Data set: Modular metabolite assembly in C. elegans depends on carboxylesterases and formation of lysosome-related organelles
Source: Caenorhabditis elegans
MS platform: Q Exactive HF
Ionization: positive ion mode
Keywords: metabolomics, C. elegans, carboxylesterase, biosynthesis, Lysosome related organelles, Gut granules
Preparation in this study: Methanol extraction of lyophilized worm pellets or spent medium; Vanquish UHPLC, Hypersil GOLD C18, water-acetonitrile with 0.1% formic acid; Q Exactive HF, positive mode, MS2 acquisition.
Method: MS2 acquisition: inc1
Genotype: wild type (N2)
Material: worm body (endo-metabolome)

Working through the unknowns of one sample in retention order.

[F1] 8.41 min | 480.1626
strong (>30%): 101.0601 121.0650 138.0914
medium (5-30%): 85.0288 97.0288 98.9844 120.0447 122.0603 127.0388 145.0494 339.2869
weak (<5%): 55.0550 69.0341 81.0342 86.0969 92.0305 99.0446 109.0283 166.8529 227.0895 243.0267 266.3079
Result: Ranked ion formulas (unconfirmed): C19H31NO11P+ (87% of fragment height); C24H27NNaO8+ (87% of fragment height). Under C19H31NO11P+: assigned ions: 145.0494 C6H9O4+, 127.0388 C6H7O3+, 121.0650 C8H9O+, 109.0283 C6H5O2+, 101.0601 C5H9O2+, 99.0446 C5H7O2+, 98.9844 H4O4P+, 97.0288 C5H5O2+, 85.0288 C4H5O2+, 55.0550 C4H7+. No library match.

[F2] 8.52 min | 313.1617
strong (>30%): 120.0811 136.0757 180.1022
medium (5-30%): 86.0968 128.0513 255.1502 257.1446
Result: By mass alone: 86.0968 C5H12N+. No confident formula. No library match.

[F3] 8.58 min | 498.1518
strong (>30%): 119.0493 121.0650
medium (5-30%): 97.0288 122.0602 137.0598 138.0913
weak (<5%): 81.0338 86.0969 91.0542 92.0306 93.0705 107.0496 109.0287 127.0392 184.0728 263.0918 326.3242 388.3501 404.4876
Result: By mass alone: 122.0602 C7H8NO+, 121.0650 C8H9O+, 97.0288 C5H5O2+. Ranked ion formulas (unconfirmed): C27H25NNaO7+ (90% of fragment height). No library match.

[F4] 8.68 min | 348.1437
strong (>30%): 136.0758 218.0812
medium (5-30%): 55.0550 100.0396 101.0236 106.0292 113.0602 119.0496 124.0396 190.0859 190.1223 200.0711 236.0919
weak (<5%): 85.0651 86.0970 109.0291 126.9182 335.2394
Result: Best ion formula, uncertain: C18H22NO6+. (p = 0.87).
Assigned peaks: m/z 55.0550 C4H7+; m/z 86.0970 C5H12N+; m/z 100.0396 C4H6NO2+; m/z 101.0236 C4H5O3+; m/z 106.0292 C6H4NO+; m/z 109.0291 C6H5O2+; m/z 113.0602 C6H9O2+; m/z 119.0496 C8H7O+; m/z 124.0396 C6H6NO2+; m/z 136.0758 C8H10NO+; m/z 200.0711 C12H10NO2+ loss of C6H12O4; m/z 218.0812 C12H12NO3+ loss of C6H10O3; m/z 236.0919 C12H14NO4+ loss of C6H8O2

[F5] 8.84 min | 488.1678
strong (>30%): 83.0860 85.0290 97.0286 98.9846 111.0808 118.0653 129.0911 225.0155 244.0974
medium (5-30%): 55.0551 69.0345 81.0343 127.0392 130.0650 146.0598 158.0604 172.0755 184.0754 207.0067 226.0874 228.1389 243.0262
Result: By mass alone: 130.0650 C9H8N+, 127.0392 C6H7O3+, 118.0653 C8H8N+, 111.0808 C7H11O+, 97.0286 C5H5O2+, 85.0290 C4H5O2+, 83.0860 C6H11+, 81.0343 C5H5O+. No confident formula. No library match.

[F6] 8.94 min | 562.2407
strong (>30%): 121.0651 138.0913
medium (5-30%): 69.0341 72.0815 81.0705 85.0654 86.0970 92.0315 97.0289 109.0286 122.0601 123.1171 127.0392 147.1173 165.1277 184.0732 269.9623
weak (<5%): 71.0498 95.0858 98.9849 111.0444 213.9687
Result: Ranked ion formulas (unconfirmed): C25H41NO11P+ (93% of fragment height); C30H37NNaO8+ (93% of fragment height). Under C25H41NO11P+: fragments: 184.0732 C5H15NO4P+, 165.1277 C11H17O+, 147.1173 C11H15+, 138.0913 C8H12NO+, 127.0392 C6H7O3+, 123.1171 C9H15+, 122.0601 C7H8NO+, 121.0651 C8H9O+, 111.0444 C6H7O2+, 109.0286 C6H5O2+, 98.9849 H4O4P+, 97.0289 C5H5O2+, 95.0858 C7H11+, 86.0970 C5H12N+, 85.0654 C5H9O+, 81.0705 C6H9+, 72.0815 C4H10N+, 71.0498 C4H7O+, 69.0341 C4H5O+. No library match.

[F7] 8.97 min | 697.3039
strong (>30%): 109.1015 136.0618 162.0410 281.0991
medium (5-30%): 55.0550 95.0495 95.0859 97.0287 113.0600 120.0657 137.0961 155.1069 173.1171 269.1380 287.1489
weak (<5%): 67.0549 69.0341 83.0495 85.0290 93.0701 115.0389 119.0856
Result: By mass alone: 155.1069 C9H15O2+, 120.0657 C4H10NO3+, 113.0600 C6H9O2+, 109.1015 C8H13+, 97.0287 C5H5O2+, 95.0859 C7H11+, 95.0495 C6H7O+, 55.0550 C4H7+. No confident formula. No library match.

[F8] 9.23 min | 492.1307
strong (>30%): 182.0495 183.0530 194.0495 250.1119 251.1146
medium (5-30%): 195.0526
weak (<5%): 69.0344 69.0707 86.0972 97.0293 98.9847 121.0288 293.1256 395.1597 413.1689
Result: Ranked ion formulas (unconfirmed): C21H27NNaO9S+ (100% of fragment height). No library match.

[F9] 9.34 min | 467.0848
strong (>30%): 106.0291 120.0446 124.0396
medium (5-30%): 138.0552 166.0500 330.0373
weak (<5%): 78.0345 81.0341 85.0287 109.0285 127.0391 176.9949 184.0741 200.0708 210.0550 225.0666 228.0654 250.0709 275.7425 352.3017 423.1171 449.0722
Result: Likely formula C19H19N2O10P ([M+H]+, ion C19H20N2O10P+). (p = 0.88).
Assigned peaks: m/z 106.0291 C6H4NO+; m/z 120.0446 C7H6NO+; m/z 124.0396 C6H6NO2+; m/z 138.0552 C7H8NO2+; m/z 166.0500 C8H8NO3+

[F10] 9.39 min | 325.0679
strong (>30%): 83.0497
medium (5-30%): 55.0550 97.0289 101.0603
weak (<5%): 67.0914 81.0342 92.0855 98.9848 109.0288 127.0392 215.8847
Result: Ranked ion formulas (unconfirmed): C11H18O9P+ (88% of fragment height); C16H14NaO6+ (88% of fragment height). Top candidate: [M+H]+ of C11H17O9P. Under C11H18O9P+: main product ions: 127.0392 C6H7O3+, 109.0288 C6H5O2+, 101.0603 C5H9O2+, 97.0289 C5H5O2+, 83.0497 C5H7O+, 55.0550 C4H7+. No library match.

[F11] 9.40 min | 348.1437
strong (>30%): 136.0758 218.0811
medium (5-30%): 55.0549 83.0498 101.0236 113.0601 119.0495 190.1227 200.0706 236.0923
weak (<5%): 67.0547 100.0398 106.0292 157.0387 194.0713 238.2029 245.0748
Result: Best ion formula, uncertain: C18H22NO6+. (p = 0.87).
Assigned peaks: m/z 55.0549 C4H7+; m/z 83.0498 C5H7O+; m/z 100.0398 C4H6NO2+; m/z 101.0236 C4H5O3+; m/z 106.0292 C6H4NO+; m/z 113.0601 C6H9O2+; m/z 119.0495 C8H7O+; m/z 136.0758 C8H10NO+; m/z 190.1227 C12H16NO+ loss of C6H6O5; m/z 200.0706 C12H10NO2+ loss of C6H12O4; m/z 218.0811 C12H12NO3+ loss of C6H10O3; m/z 236.0923 C12H14NO4+ loss of C6H8O2

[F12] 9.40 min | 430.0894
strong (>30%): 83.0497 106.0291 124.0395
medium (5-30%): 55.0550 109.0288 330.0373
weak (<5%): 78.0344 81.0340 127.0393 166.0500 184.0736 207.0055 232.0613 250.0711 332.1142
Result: Ranked ion formulas (unconfirmed): C22H17NNaO7+ (97% of fragment height). Top candidate: [M+Na]+ of C22H17NO7. Under C22H17NNaO7+: fragment formulas: 330.0373 C17H9NNaO5+, 124.0395 C6H6NO2+, 109.0288 C6H5O2+, 106.0291 C6H4NO+, 83.0497 C5H7O+, 55.0550 C4H7+. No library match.

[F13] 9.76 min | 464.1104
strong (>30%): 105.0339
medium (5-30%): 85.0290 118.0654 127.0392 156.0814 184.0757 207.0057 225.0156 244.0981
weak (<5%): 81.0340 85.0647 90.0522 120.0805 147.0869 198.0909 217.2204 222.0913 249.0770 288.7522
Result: By mass alone: 156.0814 C11H10N+, 127.0392 C6H7O3+, 118.0654 C8H8N+, 85.0290 C4H5O2+. No confident formula. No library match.

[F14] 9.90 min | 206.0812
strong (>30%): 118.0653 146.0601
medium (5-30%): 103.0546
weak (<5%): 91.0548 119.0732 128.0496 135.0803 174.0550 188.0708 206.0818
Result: Tentatively methyl (2S)-2-isocyanato-3-phenylpropanoate, COC(=O)C(Cc1ccccc1)N=C=O (C11H11NO3, [M+H]+). (p = 0.69).
Assigned peaks: m/z 103.0546 C8H7+ loss of C3H5NO3; m/z 118.0653 C8H8N+ loss of C3H4O3; m/z 128.0496 C9H6N+ loss of C2H6O3; m/z 146.0601 C9H8NO+ loss of C2H4O2; m/z 206.0818 C11H12NO3+ (precursor)
Structure candidates for C11H11NO3 [M+H]+, most likely first: methyl (2S)-2-isocyanato-3-phenylpropanoate, COC(=O)C(Cc1ccccc1)N=C=O (0.69); COC(=O)C(=O)NC=Cc1ccccc1 (in silico) (0.03); not listed (0.28)

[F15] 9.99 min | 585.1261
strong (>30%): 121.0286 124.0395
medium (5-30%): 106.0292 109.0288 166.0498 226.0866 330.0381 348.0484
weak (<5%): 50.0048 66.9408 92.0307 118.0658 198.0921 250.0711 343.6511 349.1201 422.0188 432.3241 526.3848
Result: By mass alone: 124.0395 C6H6NO2+, 109.0288 C6H5O2+. No confident formula. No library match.

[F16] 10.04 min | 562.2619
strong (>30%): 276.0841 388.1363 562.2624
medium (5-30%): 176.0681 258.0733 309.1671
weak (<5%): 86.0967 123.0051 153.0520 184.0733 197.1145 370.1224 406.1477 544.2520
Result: Tentatively osas#10, CC(CCCCCCC(=O)O)OC1OC(C)C(OC(=O)CCC(=O)NCC(O)c2ccc(O)cc2)CC1O (C27H41NO10, [M+Na]+). Likely class: Fatty Acyls. (p = 0.55).
Assigned peaks: m/z 176.0681 C8H11NNaO2+; m/z 276.0841 C11H16O8+•; m/z 544.2520 C27H39NNaO9+ loss of H2O; m/z 562.2624 C27H41NNaO10+ (precursor)
Structure candidates for C27H41NO10 [M+Na]+, most likely first: osas#10, CC(CCCCCCC(=O)O)OC1OC(C)C(OC(=O)CCC(=O)NCC(O)c2ccc(O)cc2)CC1O (0.55); not listed (0.45)

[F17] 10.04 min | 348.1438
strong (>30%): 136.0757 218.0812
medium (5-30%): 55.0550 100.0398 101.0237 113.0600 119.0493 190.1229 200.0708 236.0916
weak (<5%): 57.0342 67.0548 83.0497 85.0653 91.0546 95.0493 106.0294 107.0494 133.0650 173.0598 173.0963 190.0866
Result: Best ion formula, uncertain: C18H22NO6+. (p = 0.87).
Assigned peaks: m/z 55.0550 C4H7+; m/z 83.0497 C5H7O+; m/z 100.0398 C4H6NO2+; m/z 101.0237 C4H5O3+; m/z 113.0600 C6H9O2+; m/z 119.0493 C8H7O+; m/z 136.0757 C8H10NO+; m/z 190.0866 C11H12NO2+ loss of C7H10O4; m/z 190.1229 C12H16NO+ loss of C6H6O5; m/z 200.0708 C12H10NO2+ loss of C6H12O4; m/z 218.0812 C12H12NO3+ loss of C6H10O3

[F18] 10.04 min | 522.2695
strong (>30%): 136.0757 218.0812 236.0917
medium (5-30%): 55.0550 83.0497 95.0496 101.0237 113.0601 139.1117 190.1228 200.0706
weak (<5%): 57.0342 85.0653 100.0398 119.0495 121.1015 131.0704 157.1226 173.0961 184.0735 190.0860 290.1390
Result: [M+H-H2O]+ of C27H41NO10; a weak lead is osas#10, CC(CCCCCCC(=O)O)OC1OC(C)C(OC(=O)CCC(=O)NCC(O)c2ccc(O)cc2)CC1O or something close to it. (p = 0.52).
Assigned peaks: m/z 55.0550 C4H7+; m/z 83.0497 C5H7O+; m/z 95.0496 C6H7O+; m/z 101.0237 C4H5O3+; m/z 113.0601 C6H9O2+; m/z 119.0495 C8H7O+; m/z 136.0757 C8H10NO+; m/z 139.1117 C9H15O+; m/z 190.1228 C12H16NO+; m/z 200.0706 C12H10NO2+; m/z 218.0812 C12H12NO3+; m/z 236.0917 C12H14NO4+
Structure candidates, most likely first: osas#10, CC(CCCCCCC(=O)O)OC1OC(C)C(OC(=O)CCC(=O)NCC(O)c2ccc(O)cc2)CC1O as [M+H-H2O]+ (0.36); CC(CCCCCCC(=O)O)OC1OC(C)C(OC(=O)CCC(=O)NC=Cc2ccc(O)cc2)CC1O as [M+H]+ (in silico) (0.03); not listed (0.61)

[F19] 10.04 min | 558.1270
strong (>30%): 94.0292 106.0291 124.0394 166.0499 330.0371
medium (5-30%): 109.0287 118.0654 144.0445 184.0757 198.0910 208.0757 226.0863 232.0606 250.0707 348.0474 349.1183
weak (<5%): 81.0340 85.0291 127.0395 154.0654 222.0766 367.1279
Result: By mass alone: 124.0394 C6H6NO2+, 118.0654 C8H8N+, 109.0287 C6H5O2+, 94.0292 C5H4NO+. No confident formula. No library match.

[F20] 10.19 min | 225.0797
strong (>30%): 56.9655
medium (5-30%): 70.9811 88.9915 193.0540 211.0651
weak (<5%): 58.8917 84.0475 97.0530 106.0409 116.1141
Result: Likely calcium adduct ion: CaC10H17O3+. (p = 0.66)

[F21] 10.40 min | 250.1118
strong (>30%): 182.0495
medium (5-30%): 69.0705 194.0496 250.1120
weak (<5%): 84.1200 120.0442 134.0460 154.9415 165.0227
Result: [M+H]+ of C11H15N5S, probably N-(3-methylbut-2-enyl)-2-methylsulfanyl-7H-purin-6-amine, CSc1nc(NCC=C(C)C)c2[nH]cnc2n1. Likely class: Imidazopyrimidines. (p = 0.74).
Assigned peaks: m/z 69.0705 C5H9+ (piece *CC=C(C)C); m/z 182.0495 C6H8N5S+ (piece *Nc1nc(SC)nc2nc[nH]c12); m/z 194.0496 C7H8N5S+ (piece *CNc1nc(SC)nc2nc[nH]c12); m/z 250.1120 C11H16N5S+ (precursor)
Structure candidates for C11H15N5S [M+H]+, most likely first: N-(3-methylbut-2-enyl)-2-methylsulfanyl-7H-purin-6-amine, CSc1nc(NCC=C(C)C)c2[nH]cnc2n1 (0.74); not listed (0.26)

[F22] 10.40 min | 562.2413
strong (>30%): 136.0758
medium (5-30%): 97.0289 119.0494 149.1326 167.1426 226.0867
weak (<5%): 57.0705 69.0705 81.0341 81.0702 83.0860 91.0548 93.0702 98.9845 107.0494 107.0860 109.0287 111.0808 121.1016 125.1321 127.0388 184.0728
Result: By mass alone: 149.1326 C11H17+, 97.0289 C5H5O2+. No confident formula. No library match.
